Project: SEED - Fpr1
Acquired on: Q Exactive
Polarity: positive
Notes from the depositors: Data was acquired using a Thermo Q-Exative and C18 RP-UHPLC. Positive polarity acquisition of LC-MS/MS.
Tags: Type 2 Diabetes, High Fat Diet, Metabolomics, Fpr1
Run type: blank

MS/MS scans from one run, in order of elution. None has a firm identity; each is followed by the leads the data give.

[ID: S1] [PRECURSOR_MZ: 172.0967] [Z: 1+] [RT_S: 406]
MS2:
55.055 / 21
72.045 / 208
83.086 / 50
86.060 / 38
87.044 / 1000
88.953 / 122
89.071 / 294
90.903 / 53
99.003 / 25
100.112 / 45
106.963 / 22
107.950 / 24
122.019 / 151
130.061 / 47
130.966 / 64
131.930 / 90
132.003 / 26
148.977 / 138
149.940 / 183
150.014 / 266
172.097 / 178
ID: Tentative composition C8H14NO3+. (p = 0.72).
Fragment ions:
- 172.097 C8H14NO3+ precursor
- 100.112 C6H14N+ (C2O3 lost)
- 87.044 C4H7O2+ (C4H7NO lost)
- 83.086 C6H11+ (C2H3NO3 lost)
- 72.045 C3H6NO+

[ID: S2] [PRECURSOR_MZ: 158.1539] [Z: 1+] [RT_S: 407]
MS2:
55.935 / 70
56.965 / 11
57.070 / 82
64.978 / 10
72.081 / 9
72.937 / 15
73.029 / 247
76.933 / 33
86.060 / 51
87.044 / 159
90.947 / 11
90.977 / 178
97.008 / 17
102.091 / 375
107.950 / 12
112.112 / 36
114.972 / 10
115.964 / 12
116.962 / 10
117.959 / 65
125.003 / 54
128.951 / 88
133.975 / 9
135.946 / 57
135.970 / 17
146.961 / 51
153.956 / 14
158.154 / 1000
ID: Tentative composition C9H20NO+.

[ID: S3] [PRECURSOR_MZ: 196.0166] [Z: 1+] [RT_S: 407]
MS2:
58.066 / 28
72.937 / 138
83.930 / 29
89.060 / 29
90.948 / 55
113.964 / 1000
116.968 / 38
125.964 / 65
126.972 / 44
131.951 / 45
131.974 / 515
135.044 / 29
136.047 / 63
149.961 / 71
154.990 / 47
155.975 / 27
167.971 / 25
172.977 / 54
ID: Likely inorganic or metal-containing ion. (p = 0.80)

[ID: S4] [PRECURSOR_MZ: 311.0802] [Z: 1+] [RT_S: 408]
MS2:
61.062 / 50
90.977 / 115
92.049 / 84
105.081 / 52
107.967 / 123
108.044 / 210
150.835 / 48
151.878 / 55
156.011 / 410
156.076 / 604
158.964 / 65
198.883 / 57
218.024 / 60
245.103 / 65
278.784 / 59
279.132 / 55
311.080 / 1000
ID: [M+H]+ of C12H14N4O4S, probably Sulfadimethoxine, COc1cc(NS(=O)(=O)c2ccc(N)cc2)nc(OC)n1. Likely class: Benzene and substituted derivatives. (p = 0.75).
Structure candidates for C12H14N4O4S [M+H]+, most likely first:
- 0.75 Sulfadimethoxine, COc1cc(NS(=O)(=O)c2ccc(N)cc2)nc(OC)n1
- 0.09 sulphamoprine, COc1cc(OC)nc(NS(=O)(=O)c2ccc(N)cc2)n1
- 0.05 Sulfadoxine, COc1ncnc(NS(=O)(=O)c2ccc(N)cc2)c1OC
- 0.11 other
Fragment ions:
- 311.080 C12H15N4O4S+ precursor
- 245.103 C12H13N4O2+ (H2O2S lost)
- 156.076 C6H10N3O2+ (*Nc1cc(OC)nc(OC)n1)
- 156.011 C6H6NO2S+ (*S(=O)(=O)c1ccc(N)cc1)
- 108.044 C6H6NO+
- 92.049 C6H6N+ (*c1ccc(N)cc1)

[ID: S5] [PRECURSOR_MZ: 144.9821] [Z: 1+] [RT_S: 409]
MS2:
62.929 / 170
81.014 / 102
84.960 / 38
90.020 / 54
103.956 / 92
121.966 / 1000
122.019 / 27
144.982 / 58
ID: Probably not a sample metabolite as such: iron adduct ion, FeC3H7NO2+. A better scan would help confirm this. (p = 0.95)

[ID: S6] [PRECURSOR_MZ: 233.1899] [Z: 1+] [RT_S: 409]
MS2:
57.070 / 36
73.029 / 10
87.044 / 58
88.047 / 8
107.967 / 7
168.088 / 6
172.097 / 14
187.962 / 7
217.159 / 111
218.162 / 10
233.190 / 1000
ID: Composition C16H25O+; not identified further. A better scan would help confirm this. (p = 0.98).
Structure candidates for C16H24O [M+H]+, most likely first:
- 0.06 1-(2,6,6-Trimethyl-2-cyclohexen-1-yl)-1,6-heptadien-3-one, C=CCCC(=O)C=CC1C(C)=CCCC1(C)C
- 0.04 2,6-ditert-butyl-4-ethenylphenol, C=Cc1cc(C(C)(C)C)c(O)c(C(C)(C)C)c1
- 0.90 other
Fragment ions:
- 233.190 C16H25O+ precursor
- 217.159 C15H21O+ (CH4 lost)
- 57.070 C4H9+

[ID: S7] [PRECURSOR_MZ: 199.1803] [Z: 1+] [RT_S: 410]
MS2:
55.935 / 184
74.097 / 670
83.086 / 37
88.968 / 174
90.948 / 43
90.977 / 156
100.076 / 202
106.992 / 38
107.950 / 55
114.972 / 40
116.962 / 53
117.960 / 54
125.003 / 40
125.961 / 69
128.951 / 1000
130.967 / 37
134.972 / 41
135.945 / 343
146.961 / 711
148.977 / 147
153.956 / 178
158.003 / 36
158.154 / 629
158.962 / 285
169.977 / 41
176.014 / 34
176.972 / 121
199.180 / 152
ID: Tentative composition C11H23N2O+. Some main peaks are unassigned, so the spectrum may be mixed.

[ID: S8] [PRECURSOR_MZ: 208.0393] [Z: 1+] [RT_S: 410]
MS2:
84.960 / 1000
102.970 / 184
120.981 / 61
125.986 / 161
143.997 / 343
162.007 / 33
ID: Probably not a sample metabolite as such: calcium adduct ion, CaC7H10N3O2+. (p = 0.80)

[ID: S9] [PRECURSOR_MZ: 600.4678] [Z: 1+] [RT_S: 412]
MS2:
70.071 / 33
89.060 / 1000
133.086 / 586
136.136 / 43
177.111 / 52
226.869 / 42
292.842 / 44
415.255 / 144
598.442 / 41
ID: Likely Polidocanol, CCCCCCCCCCCCOCCOCCOCCOCCOCCOCCOCCOCCOCCO or a close isomer (C30H62O10, [M+NH4]+). (p = 0.70).
Structure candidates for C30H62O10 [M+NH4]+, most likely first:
- 0.70 Polidocanol, CCCCCCCCCCCCOCCOCCOCCOCCOCCOCCOCCOCCOCCO
- 0.30 other
Fragment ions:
- 415.255 C18H39O10+
- 177.111 C8H17O4+
- 133.086 C6H13O3+
- 89.060 C4H9O2+

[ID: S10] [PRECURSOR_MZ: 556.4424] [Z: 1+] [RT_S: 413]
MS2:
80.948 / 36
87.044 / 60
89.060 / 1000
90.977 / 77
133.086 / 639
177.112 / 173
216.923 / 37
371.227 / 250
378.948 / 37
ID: Likely Octaethylene glycol monododecyl ether, CCCCCCCCCCCCOCCOCCOCCOCCOCCOCCOCCOCCO or a close isomer (C28H58O9, [M+NH4]+). (p = 0.74).
Structure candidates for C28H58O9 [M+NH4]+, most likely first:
- 0.74 Octaethylene glycol monododecyl ether, CCCCCCCCCCCCOCCOCCOCCOCCOCCOCCOCCOCCO
- 0.26 other
Fragment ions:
- 371.227 C16H35O9+
- 177.112 C8H17O4+
- 133.086 C6H13O3+
- 89.060 C4H9O2+
- 87.044 C4H7O2+

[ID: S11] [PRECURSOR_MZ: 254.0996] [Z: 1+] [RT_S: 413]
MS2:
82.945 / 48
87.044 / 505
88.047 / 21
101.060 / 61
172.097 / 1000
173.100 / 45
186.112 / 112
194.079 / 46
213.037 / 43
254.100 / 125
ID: [M+Na]+ of C10H17NO5; best candidate, uncertain: 2-[acetyl(2-acetyloxyethyl)amino]ethyl acetate, CC(=O)OCCN(CCOC(C)=O)C(C)=O. (p = 0.65).
Structure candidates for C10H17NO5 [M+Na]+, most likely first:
- 0.65 2-[acetyl(2-acetyloxyethyl)amino]ethyl acetate, CC(=O)OCCN(CCOC(C)=O)C(C)=O
- 0.35 other
Fragment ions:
- 254.100 C10H17NNaO5+ precursor
- 194.079 C8H13NNaO3+ (C2H4O2 lost)
- 186.112 C9H16NO3+ (CHNaO2 lost)
- 172.097 C8H14NO3+ (C2H3NaO2 lost)
- 101.060 C5H9O2+
- 87.044 C4H7O2+

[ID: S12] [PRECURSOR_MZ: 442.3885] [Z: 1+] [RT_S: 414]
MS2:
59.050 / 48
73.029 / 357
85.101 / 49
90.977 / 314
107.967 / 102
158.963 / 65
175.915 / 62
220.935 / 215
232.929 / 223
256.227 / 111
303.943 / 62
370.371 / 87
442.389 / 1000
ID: Composition C26H52NO4+; not identified further. A better scan would help confirm this.

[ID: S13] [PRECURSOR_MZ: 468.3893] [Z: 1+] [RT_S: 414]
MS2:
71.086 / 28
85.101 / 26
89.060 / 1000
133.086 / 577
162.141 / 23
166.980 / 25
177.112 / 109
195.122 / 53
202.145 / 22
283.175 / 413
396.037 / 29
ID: Likely formula C24H50O7 ([M+NH4]+, ion C24H54NO7+). (p = 0.84).
Structure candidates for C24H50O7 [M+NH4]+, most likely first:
- 0.38 Hexaethylene glycol monododecyl ether, CCCCCCCCCCCCOCCOCCOCCOCCOCCOCCO
- 0.05 CCCCCCCCCCC(C)OCCOCCOCCOCCOCCOCCO (in silico)
- 0.57 other
Fragment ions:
- 283.175 C12H27O7+
- 195.122 C8H19O5+

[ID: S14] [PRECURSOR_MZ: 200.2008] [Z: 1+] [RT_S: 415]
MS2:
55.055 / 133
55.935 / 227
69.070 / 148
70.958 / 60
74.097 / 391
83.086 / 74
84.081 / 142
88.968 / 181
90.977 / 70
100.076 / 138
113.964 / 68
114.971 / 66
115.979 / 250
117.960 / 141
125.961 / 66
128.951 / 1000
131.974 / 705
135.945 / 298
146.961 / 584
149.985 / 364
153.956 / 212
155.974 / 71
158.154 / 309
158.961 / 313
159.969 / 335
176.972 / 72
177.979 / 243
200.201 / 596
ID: Composition C12H26NO+; not identified further. A better scan would help confirm this. Some main peaks are unassigned, so the spectrum may be mixed.

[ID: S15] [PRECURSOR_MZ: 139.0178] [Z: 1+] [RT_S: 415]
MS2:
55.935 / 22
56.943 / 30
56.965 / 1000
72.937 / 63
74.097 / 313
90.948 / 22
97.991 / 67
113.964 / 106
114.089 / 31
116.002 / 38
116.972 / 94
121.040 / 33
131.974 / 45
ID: Likely inorganic or metal-containing ion. (p = 0.80)

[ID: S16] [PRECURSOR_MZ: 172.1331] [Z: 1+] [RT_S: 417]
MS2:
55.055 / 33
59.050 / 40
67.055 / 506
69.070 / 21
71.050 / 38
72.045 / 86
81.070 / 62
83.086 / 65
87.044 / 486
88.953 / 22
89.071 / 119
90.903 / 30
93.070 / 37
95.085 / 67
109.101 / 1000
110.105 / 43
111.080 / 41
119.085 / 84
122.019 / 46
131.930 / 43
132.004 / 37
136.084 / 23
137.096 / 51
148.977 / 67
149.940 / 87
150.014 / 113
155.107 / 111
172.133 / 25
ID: Likely formula C9H14O2 ([M+NH4]+, ion C9H18NO2+). (p = 0.86).
Fragment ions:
- 172.133 C9H18NO2+ precursor
- 155.107 C9H15O2+ (NH3 lost)
- 137.096 C9H13O+ (H2O + NH3 lost)
- 119.085 C9H11+ (2 H2O + NH3 lost)
- 111.080 C7H11O+ (C2H7NO lost)
- 109.101 C8H13+ (CH5NO2 lost)
- 95.085 C7H11+ (C2H7NO2 lost)
- 87.044 C4H7O2+ (C5H11N lost)
- 83.086 C6H11+ (C3H7NO2 lost)
- 81.070 C6H9+ (C3H9NO2 lost)
- 67.055 C5H7+

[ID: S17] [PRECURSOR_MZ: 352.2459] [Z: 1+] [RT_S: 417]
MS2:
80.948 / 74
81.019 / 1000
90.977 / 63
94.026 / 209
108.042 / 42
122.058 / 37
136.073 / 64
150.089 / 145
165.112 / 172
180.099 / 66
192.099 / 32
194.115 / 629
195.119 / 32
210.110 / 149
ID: Likely formula C18H35NO4 ([M+Na]+, ion C18H35NNaO4+). (p = 0.78).
Structure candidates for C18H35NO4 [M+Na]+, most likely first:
- 0.19 CCCCCCCCC1OOC(CCCCCCCC(N)=O)O1 (in silico)
- 0.81 other
Fragment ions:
- 210.110 C9H17NNaO3+
- 194.115 C9H17NNaO2+
- 180.099 C8H15NNaO2+
- 165.112 C7H17O4+
- 150.089 C7H13NNaO+
- 136.073 C6H11NNaO+
- 108.042 C4H7NNaO+
- 94.026 C3H5NNaO+
- 81.019 CH5O4+

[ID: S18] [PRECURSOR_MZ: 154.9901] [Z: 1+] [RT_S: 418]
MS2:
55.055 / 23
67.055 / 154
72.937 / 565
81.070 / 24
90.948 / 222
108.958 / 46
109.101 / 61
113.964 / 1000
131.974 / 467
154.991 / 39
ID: Likely inorganic or metal-containing ion. (p = 0.80)

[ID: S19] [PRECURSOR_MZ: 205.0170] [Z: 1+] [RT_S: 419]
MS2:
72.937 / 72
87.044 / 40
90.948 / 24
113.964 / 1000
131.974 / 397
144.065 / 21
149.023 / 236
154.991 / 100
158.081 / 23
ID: Likely inorganic or metal-containing ion. (p = 0.80)
